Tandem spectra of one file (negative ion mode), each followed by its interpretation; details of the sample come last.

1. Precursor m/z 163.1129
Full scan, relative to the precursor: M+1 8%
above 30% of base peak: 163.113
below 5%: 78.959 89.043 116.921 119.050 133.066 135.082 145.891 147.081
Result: C11H15O-; most likely C11H16O as [M-H]-. No structure assigned. Retention time: 3.2 min. Collision energy 40.

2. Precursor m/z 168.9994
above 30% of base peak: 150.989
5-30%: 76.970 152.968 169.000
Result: Reads as inorganic or metal-containing ion. This scan alone may not settle the call. Retention time: 3.3 min. Collision energy 40.

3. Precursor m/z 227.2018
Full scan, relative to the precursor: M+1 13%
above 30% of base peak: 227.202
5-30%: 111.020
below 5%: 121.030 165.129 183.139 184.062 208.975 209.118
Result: Tentative composition C14H27O2-. Retention time: 3.3 min. Collision energy 40.

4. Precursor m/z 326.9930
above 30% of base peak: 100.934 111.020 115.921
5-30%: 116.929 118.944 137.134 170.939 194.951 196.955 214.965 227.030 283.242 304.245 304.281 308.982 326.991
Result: Reads as inorganic or metal-containing ion. Retention time: 3.3 min. Collision energy 40.

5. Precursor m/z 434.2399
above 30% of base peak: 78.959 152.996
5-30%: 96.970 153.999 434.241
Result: Likely the lipid LPA 18:2 (C21H39O7P, [M-H]-). What was isolated is the M+1 isotope of that ion. Retention time: 3.3 min. Collision energy 40.

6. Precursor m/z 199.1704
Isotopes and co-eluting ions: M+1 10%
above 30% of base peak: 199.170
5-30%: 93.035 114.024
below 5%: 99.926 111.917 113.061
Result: Tentative composition C12H23O2-. Retention time: 3.3 min. Collision energy 40.

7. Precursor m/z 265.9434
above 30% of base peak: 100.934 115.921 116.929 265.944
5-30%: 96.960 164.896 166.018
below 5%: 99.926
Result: Reads as inorganic or metal-containing ion. Retention time: 3.3 min. Collision energy 40.

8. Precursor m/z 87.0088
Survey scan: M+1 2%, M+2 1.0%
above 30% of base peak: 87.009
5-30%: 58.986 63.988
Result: The ion is C3H3O3-. Possibly formed in the source. Retention time: 3.3 min. Collision energy 40.

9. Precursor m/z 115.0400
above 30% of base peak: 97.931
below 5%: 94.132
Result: The ion is C5H7O3-. This scan alone may not settle the call. The spectrum may be mixed. Retention time: 3.3 min. Collision energy 40.

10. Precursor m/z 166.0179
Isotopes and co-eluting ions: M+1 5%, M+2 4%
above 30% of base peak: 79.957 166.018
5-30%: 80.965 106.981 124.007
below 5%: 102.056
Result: [M-H]- of C4H9NO4S, probably N-Acetyltaurine, CC(=O)NCCS(=O)(=O)O. Class: Organic sulfonic acids and derivatives. Retention time: 3.3 min. Collision energy 40.
Peak formulas, by exact mass: 80.965 HO3S- | 102.056 C4H8NO2- | 106.981 C2H3O3S- | 124.007 C2H6NO3S- taurine | 166.018 C4H8NO4S- precursor
Candidates for C4H9NO4S [M-H]-, with the chance of each: N-Acetyltaurine, CC(=O)NCCS(=O)(=O)O (0.74) | not listed (0.26)

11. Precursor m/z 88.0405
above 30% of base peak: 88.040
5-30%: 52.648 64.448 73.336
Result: Tentative composition C3H6NO2-. Possibly formed in the source. Retention time: 3.4 min. Collision energy 40.

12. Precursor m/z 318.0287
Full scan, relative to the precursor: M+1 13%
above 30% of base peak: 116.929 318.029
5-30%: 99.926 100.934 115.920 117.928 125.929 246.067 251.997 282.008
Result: Reads as inorganic or metal-containing ion. Retention time: 3.4 min. Collision energy 40.

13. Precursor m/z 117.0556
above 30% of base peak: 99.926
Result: Tentative composition C5H9O3-. The spectrum may be mixed. Retention time: 3.4 min. Collision energy 40.

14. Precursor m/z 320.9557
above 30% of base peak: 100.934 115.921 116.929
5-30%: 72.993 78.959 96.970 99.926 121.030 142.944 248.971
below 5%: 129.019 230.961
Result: Reads as inorganic or metal-containing ion. Retention time: 3.4 min. Collision energy 40.

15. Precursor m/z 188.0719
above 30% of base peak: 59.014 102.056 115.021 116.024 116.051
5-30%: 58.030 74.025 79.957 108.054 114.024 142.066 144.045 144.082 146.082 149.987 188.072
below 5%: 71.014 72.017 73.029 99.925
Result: The ion is C11H10NO2-. The spectrum may be mixed. Retention time: 3.4 min. Collision energy 40.

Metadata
MS platform: Thermo Q Exactive HF-X Orbitrap
Run type: pooled QC
Method: negative ion data-dependent MS/MS
Sample metadata: chromatography: HILIC; SeQuant ZIC- pHILIC (150 x 2.1mm,5um); material: Blood (serum)
Title: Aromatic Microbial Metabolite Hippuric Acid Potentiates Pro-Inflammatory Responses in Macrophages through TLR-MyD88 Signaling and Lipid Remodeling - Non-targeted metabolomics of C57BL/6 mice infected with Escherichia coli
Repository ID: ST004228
